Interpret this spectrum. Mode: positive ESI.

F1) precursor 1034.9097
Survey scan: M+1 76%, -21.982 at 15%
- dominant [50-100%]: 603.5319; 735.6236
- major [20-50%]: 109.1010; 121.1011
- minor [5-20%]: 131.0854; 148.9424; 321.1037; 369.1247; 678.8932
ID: Best ion formula, uncertain: C67H120NO6+. Elutes at 15.0 min. Collision energy 22.5.

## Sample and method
Organism: Homo sapiens
Mass spectrometer: Thermo Q Exactive Orbitrap
Study design: Monophasic lipid extraction was characterised in HepG2 cancer cells. Cells were treated with a desaturase inhibitor for 24 h and compared with untreated controls to see changes in lipid families.
Time: 24 h
Method: Reversed phase; Acquity CSH C18 (100 x 2.1mm, 1.7um)
Strain: HepG2
Material: HepG2 cells
Treatment: untreated control
Project: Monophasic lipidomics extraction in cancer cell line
